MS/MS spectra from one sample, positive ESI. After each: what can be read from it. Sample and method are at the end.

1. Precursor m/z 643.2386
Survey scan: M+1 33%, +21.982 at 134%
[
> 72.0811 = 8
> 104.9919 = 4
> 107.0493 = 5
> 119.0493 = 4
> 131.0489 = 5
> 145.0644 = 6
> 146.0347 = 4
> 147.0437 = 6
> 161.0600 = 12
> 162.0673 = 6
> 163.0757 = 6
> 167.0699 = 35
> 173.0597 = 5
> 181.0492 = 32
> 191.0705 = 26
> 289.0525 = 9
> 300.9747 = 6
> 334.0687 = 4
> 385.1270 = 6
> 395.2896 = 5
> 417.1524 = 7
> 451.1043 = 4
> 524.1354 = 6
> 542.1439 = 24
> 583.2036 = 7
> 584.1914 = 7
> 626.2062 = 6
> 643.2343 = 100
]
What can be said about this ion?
Fragments with one fitting formula: 107.0493 C7H7O+, 72.0811 C4H10N+. RT 5.7 min. Energy setting: 40.

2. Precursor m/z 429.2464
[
> 64.9781 = 1
> 72.0813 = 1
> 106.0291 = 1
> 124.0396 = 2
> 201.0733 = 1 C7H14NaO5+
> 203.0526 = 3 C6H12NaO6+
> 213.8919 = 4
> 249.1107 = 1
> 251.1625 = 1 C13H24NaO3+
> 267.1207 = 7 C12H20NaO5+
> 268.0818 = 1
> 297.1675 = 1 C14H26NaO5+
> 300.9639 = 1
> 341.1946 = 1 C16H30NaO6+ loss of C4H8O2
> 351.2147 = 1 C18H32NaO5+ loss of C2H6O3
> 367.2453 = 1 C19H36NaO5+ loss of CH2O3
> 369.2275 = 1
> 371.2035 = 1 C17H32NaO7+ loss of C3H6O
> 381.2251 = 1 C19H34NaO6+ loss of CH4O2
> 397.2555 = 2
> 399.2330 = 1
> 411.2359 = 7 C20H36NaO7+ loss of H2O
> 411.2895 = 1
> 412.2377 = 1
> 429.2450 = 100 precursor
]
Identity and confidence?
Best ion formula, uncertain: C20H38NaO8+. Another ion of the same compound would help confirm this. The spectrum may be mixed. RT 5.7 min. Energy setting: 40.

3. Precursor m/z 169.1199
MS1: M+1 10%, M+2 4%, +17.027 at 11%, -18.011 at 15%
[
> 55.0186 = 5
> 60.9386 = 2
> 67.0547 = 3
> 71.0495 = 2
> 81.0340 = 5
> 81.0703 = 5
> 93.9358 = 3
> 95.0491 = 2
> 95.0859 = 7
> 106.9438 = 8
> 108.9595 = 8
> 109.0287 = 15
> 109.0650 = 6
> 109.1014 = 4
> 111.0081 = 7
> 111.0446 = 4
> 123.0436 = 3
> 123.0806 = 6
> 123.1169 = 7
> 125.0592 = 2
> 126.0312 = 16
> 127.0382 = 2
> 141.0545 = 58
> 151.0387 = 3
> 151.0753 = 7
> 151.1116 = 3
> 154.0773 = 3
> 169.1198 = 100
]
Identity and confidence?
Fragments with one fitting formula: 123.0806 C8H11O+, 109.0650 C7H9O+, 95.0859 C7H11+. RT 5.7 min. Energy setting: 40.

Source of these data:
Species: Triticum aestivum
MS platform: Thermo Q Exactive HF-X Orbitrap
Strain: Zhengmai 7698
Extract: 80% methanol
Method: positive polarity, C18
Material: grain
Sample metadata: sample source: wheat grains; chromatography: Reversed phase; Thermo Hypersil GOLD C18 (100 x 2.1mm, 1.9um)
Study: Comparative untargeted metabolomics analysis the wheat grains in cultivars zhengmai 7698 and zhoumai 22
